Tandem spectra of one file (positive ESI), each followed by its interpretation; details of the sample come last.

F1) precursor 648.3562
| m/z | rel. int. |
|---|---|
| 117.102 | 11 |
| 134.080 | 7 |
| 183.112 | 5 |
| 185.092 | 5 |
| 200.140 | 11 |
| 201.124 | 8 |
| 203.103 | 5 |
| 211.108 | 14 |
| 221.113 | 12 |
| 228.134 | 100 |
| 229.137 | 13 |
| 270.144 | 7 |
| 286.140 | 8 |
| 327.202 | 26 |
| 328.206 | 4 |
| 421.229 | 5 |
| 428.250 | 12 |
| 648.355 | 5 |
Low-mass fragments fit 134.080 C5H12NO3+, 117.102 C5H13N2O+. RT = 2.4 min

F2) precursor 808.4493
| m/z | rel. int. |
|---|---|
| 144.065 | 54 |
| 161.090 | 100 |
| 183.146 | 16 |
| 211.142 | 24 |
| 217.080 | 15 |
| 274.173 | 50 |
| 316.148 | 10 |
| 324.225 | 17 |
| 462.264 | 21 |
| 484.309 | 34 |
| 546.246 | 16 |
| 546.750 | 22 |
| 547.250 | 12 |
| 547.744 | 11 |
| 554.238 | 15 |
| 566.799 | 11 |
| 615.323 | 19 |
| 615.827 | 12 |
Low-mass fragments fit 161.090 C6H13N2O3+. RT = 4.4 min

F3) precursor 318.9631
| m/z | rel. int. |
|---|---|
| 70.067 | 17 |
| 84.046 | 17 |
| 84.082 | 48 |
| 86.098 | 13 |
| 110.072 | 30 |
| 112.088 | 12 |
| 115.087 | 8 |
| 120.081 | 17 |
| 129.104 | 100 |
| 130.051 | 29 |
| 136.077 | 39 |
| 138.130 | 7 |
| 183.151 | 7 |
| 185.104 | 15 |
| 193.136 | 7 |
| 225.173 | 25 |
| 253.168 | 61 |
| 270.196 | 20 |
Low-mass fragments fit 115.087 C5H11N2O+, 86.098 C5H12N+, 84.082 C5H10N+, 84.046 C4H6NO+, 70.067 C4H8N+. Possible markers: 84.082 (lysine or pipecolate immonium), 84.046 (glutamate or glutamine fragment), 70.067 (proline immonium). RT = 2.7 min

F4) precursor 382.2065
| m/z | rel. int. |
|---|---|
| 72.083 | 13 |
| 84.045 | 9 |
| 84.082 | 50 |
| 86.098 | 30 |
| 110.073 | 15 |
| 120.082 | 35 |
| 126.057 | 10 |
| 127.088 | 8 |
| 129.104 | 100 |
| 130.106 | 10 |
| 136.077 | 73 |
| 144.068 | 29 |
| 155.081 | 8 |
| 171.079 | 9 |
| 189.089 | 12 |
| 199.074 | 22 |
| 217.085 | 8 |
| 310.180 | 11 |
Low-mass fragments fit 127.088 C6H11N2O+, 84.082 C5H10N+, 84.045 C4H6NO+. Possible markers: 84.082 (lysine or pipecolate immonium). RT = 2.7 min

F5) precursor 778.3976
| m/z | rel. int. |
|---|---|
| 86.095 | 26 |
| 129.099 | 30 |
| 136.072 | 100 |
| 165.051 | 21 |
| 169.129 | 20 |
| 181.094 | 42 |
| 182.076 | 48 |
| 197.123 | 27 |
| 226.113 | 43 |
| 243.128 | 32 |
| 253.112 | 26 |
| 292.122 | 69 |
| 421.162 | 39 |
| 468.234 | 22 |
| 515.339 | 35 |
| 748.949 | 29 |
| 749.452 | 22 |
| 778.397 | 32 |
Low-mass fragments fit 86.095 C5H12N+. Possible markers: 86.095 (leucine or isoleucine immonium). RT = 3.8 min

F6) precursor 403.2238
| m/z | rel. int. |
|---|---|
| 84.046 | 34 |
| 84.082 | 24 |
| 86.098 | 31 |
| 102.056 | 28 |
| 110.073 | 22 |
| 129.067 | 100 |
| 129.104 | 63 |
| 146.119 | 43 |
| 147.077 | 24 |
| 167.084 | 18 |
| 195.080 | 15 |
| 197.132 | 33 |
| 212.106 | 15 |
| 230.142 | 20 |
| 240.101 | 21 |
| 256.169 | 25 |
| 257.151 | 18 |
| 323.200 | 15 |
Low-mass fragments fit 146.119 C7H16NO2+, 102.056 C4H8NO2+, 86.098 C5H12N+, 84.082 C5H10N+, 84.046 C4H6NO+. Possible markers: 86.098 (leucine or isoleucine immonium), 84.082 (lysine or pipecolate immonium), 84.046 (glutamate or glutamine fragment). RT = 2.7 min

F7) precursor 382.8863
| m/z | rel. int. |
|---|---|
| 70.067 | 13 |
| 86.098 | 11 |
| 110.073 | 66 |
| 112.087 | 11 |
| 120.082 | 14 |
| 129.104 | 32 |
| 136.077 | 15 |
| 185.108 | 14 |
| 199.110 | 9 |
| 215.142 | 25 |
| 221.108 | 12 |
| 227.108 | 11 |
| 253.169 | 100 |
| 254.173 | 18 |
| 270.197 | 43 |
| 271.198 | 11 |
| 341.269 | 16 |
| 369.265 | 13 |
Low-mass fragments fit 86.098 C5H12N+. RT = 2.8 min

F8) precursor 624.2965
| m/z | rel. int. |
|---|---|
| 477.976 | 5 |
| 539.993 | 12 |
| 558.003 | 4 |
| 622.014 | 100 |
Best ion formula, uncertain: C30H43N5NaO8+. Another ion of the same compound would help confirm this. Much of the strong signal is not assigned to this ion. RT = 3.8 min

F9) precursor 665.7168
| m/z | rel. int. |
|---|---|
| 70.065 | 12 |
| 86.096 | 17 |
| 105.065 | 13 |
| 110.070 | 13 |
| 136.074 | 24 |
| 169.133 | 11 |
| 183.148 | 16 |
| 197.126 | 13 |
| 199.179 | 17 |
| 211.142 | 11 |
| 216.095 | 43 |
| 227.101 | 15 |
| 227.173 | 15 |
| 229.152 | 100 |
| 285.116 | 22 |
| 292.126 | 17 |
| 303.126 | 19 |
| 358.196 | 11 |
Low-mass fragments fit 86.096 C5H12N+, 70.065 C4H8N+. Possible markers: 86.096 (leucine or isoleucine immonium). RT = 4.5 min

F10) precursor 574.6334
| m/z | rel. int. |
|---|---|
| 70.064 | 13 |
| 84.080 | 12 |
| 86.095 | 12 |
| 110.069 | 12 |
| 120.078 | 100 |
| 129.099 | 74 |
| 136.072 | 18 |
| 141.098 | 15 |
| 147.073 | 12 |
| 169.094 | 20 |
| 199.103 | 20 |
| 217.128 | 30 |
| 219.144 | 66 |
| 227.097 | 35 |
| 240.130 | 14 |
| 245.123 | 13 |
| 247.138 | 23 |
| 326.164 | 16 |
Low-mass fragments fit 86.095 C5H12N+, 84.080 C5H10N+, 70.064 C4H8N+. RT = 3.8 min

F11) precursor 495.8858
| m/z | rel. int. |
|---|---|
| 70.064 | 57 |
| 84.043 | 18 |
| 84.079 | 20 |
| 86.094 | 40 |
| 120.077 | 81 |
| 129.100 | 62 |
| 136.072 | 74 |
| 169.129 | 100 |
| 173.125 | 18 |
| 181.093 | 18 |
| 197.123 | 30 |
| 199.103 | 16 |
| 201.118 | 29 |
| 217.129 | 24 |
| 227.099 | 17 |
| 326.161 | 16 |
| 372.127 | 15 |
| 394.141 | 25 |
Low-mass fragments fit 86.094 C5H12N+, 84.079 C5H10N+, 70.064 C4H8N+. Possible markers: 86.094 (leucine or isoleucine immonium), 84.079 (lysine or pipecolate immonium), 70.064 (proline immonium). RT = 3.9 min

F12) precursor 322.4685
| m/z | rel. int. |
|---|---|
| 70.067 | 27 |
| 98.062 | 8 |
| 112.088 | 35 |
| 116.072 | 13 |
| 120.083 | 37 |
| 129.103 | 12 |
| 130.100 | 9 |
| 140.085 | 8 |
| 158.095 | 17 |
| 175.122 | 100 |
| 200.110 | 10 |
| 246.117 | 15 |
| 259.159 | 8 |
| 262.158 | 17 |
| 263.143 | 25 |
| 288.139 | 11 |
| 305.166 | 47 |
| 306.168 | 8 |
Low-mass fragments fit 116.072 C5H10NO2+, 98.062 C5H8NO+. RT = 2.8 min

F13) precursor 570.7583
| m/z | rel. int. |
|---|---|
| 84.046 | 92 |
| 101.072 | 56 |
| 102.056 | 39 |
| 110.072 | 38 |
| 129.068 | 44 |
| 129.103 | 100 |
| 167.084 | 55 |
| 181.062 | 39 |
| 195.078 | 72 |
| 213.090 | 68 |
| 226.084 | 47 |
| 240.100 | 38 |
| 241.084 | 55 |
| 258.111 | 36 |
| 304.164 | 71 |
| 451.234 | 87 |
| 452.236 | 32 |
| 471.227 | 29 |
Low-mass fragments fit 102.056 C4H8NO2+, 101.072 C4H9N2O+, 84.046 C4H6NO+. Possible markers: 84.046 (glutamate or glutamine fragment). RT = 2.7 min

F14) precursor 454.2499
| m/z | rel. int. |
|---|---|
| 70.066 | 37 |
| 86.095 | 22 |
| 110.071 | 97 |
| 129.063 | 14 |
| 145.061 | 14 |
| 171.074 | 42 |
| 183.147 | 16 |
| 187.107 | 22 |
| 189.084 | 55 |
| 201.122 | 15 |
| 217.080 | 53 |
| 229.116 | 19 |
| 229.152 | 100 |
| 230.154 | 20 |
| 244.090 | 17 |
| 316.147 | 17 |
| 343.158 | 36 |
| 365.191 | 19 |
Low-mass fragments fit 86.095 C5H12N+, 70.066 C4H8N+. Possible markers: 86.095 (leucine or isoleucine immonium), 70.066 (proline immonium). RT = 4.2 min

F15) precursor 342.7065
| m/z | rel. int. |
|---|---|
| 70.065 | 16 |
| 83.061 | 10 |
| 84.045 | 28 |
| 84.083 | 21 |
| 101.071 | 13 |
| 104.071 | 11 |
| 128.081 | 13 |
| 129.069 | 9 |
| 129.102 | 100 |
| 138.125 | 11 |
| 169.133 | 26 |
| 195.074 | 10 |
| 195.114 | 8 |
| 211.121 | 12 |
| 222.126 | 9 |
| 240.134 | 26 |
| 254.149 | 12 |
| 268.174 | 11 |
Low-mass fragments fit 104.071 C4H10NO2+, 101.071 C4H9N2O+, 84.045 C4H6NO+, 83.061 C4H7N2+, 70.065 C4H8N+. Possible markers: 84.045 (glutamate or glutamine fragment), 70.065 (proline immonium). RT = 0.8 min

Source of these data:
Source: Mus musculus
Acquired on: impact
Preparation in this study: C18 reversed-phase UHPLC, Bruker Maxis Impact QTOF, positive polarity data-dependent MS/MS; 5 µL injection; samples in 96-well plates.
Method: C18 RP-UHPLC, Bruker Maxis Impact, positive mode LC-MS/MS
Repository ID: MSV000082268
